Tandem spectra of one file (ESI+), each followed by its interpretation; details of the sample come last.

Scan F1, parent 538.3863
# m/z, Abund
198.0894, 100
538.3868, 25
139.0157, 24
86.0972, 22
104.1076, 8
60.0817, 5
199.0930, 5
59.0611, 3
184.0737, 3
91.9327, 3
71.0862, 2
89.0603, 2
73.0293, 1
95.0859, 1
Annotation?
Ion C27H57NO7P+, likely [M+H]+ of C27H56NO7P; structure open. Likely class: Glycerophospholipids. tR 4.9 min.
Structure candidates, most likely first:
- CCCCCCCCCCCCCCCCOCC(COP(=O)(OC)OCC[N+](C)(C)C)OC(C)=O as [M]+, p=12%
- CCCCCCCCCCCCCCCCCC(=O)OCC(O)COP(=O)([O-])OCCC[N+](C)(C)C as [M+H]+, p=5%
- CCCCCCCCCCCCCCCCCC(=O)OCC(COP(=O)(O)OCC[N+](C)(C)C)OC as [M+H]+, p=3%
- not listed, p=80%
Annotated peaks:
- 538.3868 C27H57NO7P+ (precursor)
- 198.0894 C6H17NO4P+
- 139.0157 C3H8O4P+
- 104.1076 C5H14NO+
- 86.0972 C5H12N+
- 60.0817 C3H10N+

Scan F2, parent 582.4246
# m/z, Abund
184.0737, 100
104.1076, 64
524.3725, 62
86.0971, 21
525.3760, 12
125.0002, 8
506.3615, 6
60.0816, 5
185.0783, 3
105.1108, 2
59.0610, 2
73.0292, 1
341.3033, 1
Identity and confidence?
Small ions: 104.1076 C5H14NO+, 86.0971 C5H12N+. Possible markers: 104.1076 (choline). tR 4.9 min.

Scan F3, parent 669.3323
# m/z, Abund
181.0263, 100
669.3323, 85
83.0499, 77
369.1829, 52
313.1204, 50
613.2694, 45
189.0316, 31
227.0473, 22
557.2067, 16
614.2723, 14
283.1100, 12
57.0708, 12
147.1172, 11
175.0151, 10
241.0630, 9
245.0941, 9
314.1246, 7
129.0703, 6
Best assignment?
Ion C34H55O9P2+, likely [M+H]+ of C34H54O9P2; structure open. tR 4.9 min.
Structure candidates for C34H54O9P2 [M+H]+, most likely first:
- COP(=O)(OCC1(CO)COP(=O)(Oc2ccc(C(C)(C)C)cc2C(C)(C)C)OC1)Oc1ccc(C(C)(C)C)cc1C(C)(C)C (in silico), p=19%
- not listed, p=81%
Annotated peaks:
- 669.3323 C34H55O9P2+ (precursor)
- 613.2694 C30H47O9P2+
- 557.2067 C26H39O9P2+
- 369.1829 C19H30O5P+
- 313.1204 C15H22O5P+
- 283.1100 C14H20O4P+
- 245.0941 C11H18O4P+
- 241.0630 C11H14O4P+
- 227.0473 C10H12O4P+
- 189.0316 C7H10O4P+
- 181.0263 C5H10O5P+
- 175.0151 C6H8O4P+
- 147.1172 C11H15+
- 129.0703 C10H9+
- 83.0499 C5H7O+
- 57.0708 C4H9+

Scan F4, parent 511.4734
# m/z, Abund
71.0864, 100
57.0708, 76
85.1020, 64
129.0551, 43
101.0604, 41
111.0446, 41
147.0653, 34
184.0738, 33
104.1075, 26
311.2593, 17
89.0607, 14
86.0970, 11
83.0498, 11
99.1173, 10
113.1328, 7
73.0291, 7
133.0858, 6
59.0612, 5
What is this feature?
Small ions: 113.1328 C8H17+, 104.1075 C5H14NO+, 99.1173 C7H15+, 89.0607 C4H9O2+, 86.0970 C5H12N+, 85.1020 C6H13+, 73.0291 C3H5O2+, 71.0864 C5H11+, 57.0708 C4H9+. Possible markers: 104.1075 (choline). tR 4.9 min.

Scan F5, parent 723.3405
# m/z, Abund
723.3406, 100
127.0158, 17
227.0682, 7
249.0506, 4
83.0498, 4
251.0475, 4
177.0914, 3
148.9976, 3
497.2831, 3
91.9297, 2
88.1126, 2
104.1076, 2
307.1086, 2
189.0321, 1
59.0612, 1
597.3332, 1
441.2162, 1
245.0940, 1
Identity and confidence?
Ion C35H58NaO10P2+, likely [M+Na]+ of C35H58O10P2; structure open. tR 4.9 min.
Structure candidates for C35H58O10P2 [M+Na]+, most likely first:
- COP(=O)(OC)OCC(CO)(CO)COP(=O)(Oc1ccc(C(C)(C)C)cc1C(C)(C)C)Oc1ccc(C(C)(C)C)cc1C(C)(C)C (in silico), p=19%
- not listed, p=81%
Annotated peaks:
- 723.3406 C35H58NaO10P2+ (precursor)
- 249.0506 C7H15NaO6P+
- 177.0914 C11H13O2+
- 148.9976 C2H7NaO4P+
- 83.0498 C5H7O+

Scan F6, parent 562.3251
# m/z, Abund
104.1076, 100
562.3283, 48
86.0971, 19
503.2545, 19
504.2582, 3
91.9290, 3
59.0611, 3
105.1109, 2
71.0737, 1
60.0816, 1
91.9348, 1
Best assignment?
A weak lead: LPC 18:0, C26H54NO7P, [M+K]+. tR 4.9 min.
Annotated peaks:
- 562.3283 C26H54KNO7P+ (precursor)
- 503.2545 C23H45KO7P+
- 104.1076 C5H14NO+
- 86.0971 C5H12N+

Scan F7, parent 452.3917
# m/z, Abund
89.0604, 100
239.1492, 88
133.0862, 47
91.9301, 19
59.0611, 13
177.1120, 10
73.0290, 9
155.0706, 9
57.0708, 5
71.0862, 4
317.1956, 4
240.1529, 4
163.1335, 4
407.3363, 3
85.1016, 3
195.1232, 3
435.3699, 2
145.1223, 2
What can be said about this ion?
[M+NH4]+ of C24H50O6; a weak lead is CCCCCCCCCCCCCCOCCOCCOCCOCCOCCO or something close to it. tR 4.9 min.
Structure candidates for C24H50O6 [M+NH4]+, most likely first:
- CCCCCCCCCCCCCCOCCOCCOCCOCCOCCO, p=57%
- not listed, p=43%
Annotated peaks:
- 239.1492 C10H23O6+
- 155.0706 C8H11O3+
- 73.0290 C3H5O2+
- 71.0862 C5H11+
- 57.0708 C4H9+

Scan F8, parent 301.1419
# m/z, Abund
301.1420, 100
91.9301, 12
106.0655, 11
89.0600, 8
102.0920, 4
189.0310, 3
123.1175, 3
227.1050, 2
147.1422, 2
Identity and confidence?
Small ions: 123.1175 C9H15+, 106.0655 C7H8N+, 89.0600 C4H9O2+. Possible markers: 89.0600 (polyethylene glycol unit). tR 4.9 min.

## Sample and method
Organism or sample type: Homo sapiens
MS platform: Q-Exactive
Preparation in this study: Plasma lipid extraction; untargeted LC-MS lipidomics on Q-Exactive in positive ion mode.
Clinical group: normal control
Method: positive mode LC-MS, Q-Exactive
Material: plasma
Data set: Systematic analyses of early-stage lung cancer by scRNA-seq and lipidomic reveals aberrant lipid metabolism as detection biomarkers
